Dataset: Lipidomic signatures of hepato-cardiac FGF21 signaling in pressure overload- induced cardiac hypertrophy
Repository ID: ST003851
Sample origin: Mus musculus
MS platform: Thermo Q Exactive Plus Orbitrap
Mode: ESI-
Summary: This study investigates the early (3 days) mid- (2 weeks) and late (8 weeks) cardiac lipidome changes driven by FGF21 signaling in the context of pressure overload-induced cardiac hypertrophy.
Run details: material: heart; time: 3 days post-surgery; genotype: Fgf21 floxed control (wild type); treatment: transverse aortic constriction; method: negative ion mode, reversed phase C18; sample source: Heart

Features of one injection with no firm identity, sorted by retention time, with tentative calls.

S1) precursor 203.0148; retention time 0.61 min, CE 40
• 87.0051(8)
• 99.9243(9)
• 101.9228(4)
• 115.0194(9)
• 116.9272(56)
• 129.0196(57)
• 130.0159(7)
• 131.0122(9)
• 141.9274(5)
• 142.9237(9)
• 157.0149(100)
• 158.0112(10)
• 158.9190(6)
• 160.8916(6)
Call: Reads as inorganic or metal-containing ion. A better scan would help confirm this. Estimated probability 0.78. The spectrum may be mixed.

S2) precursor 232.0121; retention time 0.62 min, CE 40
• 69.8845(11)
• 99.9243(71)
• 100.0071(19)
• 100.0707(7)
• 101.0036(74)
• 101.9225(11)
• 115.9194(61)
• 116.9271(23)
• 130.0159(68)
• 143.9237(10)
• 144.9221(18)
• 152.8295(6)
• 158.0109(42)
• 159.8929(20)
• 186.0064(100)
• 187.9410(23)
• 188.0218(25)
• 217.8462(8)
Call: Reads as inorganic or metal-containing ion. A better scan would help confirm this. Estimated probability 0.78. The spectrum may be mixed.

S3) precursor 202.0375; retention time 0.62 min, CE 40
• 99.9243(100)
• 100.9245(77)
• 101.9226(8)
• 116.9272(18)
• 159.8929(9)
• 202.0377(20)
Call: Reads as inorganic or metal-containing ion. Estimated probability 0.80. The spectrum may be mixed.

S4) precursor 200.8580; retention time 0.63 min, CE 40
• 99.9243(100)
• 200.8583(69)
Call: Reads as inorganic or metal-containing ion. Estimated probability 0.80.

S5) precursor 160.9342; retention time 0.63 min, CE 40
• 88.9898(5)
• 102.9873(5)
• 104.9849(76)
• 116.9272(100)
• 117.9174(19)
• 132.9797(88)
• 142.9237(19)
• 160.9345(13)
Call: Reads as inorganic or metal-containing ion. Estimated probability 0.80. The spectrum may be mixed.

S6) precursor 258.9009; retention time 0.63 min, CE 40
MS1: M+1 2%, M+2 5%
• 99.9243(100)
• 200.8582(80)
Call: Reads as inorganic or metal-containing ion. Estimated probability 0.80.

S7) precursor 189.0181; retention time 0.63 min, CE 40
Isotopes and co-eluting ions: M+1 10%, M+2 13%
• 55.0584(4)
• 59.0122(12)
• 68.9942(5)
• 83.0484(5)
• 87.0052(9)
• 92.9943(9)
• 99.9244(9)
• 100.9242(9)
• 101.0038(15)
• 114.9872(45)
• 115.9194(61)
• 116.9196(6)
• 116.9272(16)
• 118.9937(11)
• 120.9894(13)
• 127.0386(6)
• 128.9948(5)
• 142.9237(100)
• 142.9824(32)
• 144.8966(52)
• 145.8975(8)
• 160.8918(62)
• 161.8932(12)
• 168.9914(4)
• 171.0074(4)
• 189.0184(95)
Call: Reads as inorganic or metal-containing ion. Estimated probability 0.80.

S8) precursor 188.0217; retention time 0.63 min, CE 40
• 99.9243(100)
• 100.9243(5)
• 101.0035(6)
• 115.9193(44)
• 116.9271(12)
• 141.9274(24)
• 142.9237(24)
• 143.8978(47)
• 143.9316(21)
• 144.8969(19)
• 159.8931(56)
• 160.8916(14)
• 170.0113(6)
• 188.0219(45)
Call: Reads as inorganic or metal-containing ion. Estimated probability 0.80.

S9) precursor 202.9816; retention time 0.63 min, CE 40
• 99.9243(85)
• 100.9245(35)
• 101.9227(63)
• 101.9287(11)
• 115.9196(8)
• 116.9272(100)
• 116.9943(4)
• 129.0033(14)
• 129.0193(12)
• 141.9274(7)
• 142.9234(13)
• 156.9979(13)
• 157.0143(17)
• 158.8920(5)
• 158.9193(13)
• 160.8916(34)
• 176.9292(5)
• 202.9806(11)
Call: Reads as inorganic or metal-containing ion. Estimated probability 0.80. The spectrum may be mixed.

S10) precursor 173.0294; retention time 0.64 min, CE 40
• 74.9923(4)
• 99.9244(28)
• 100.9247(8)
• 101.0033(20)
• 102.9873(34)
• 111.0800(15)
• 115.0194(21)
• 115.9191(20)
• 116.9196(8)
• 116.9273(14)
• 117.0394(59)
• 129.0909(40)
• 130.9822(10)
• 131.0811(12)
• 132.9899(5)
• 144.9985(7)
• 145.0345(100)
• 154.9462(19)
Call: Neutral losses: CO to 145.0345. The spectrum may be mixed.

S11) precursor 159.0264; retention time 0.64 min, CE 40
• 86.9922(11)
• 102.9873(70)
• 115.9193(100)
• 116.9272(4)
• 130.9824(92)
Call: Reads as inorganic or metal-containing ion. Estimated probability 0.80. The spectrum may be mixed.

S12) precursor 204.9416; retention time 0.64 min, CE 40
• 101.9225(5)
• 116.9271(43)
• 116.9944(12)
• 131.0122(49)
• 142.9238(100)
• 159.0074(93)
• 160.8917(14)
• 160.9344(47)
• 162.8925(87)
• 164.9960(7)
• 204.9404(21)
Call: Reads as inorganic or metal-containing ion. Estimated probability 0.80. The spectrum may be mixed.

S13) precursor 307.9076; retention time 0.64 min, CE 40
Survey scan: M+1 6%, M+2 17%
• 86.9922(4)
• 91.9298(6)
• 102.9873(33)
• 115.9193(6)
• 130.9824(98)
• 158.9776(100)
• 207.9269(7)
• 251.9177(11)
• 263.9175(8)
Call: Reads as inorganic or metal-containing ion. Estimated probability 0.80.

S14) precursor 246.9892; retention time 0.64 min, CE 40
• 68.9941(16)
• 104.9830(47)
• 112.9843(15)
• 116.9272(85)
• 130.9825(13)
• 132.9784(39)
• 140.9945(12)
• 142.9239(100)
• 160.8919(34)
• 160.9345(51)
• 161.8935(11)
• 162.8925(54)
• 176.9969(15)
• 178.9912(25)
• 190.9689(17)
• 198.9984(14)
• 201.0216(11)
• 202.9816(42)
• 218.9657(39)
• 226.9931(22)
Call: Reads as inorganic or metal-containing ion. Estimated probability 0.80. The spectrum may be mixed.

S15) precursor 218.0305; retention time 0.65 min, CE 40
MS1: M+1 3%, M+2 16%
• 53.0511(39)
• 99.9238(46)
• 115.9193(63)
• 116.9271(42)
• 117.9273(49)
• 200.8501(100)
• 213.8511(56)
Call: Reads as inorganic or metal-containing ion. Estimated probability 0.80.

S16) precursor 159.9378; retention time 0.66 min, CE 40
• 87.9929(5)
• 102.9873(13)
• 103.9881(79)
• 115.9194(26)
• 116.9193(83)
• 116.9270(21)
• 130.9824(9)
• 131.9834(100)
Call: Reads as inorganic or metal-containing ion. Estimated probability 0.80. The spectrum may be mixed.

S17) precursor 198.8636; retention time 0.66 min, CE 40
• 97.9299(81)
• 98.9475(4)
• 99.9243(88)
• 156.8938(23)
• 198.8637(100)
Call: Reads as inorganic or metal-containing ion. Estimated probability 0.80.

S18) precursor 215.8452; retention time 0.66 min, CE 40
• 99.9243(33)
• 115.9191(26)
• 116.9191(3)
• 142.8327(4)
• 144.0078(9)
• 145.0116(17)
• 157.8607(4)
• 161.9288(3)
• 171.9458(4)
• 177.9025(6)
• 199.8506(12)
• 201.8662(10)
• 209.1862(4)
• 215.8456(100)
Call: Reads as inorganic or metal-containing ion. Estimated probability 0.80.

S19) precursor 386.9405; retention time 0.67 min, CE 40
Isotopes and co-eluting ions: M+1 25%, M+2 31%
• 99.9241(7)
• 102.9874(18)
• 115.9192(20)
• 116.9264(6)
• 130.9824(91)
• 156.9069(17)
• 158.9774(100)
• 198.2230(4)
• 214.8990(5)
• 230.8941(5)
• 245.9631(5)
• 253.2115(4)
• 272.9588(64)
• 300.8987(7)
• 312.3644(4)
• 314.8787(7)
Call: Reads as inorganic or metal-containing ion. Estimated probability 0.80.
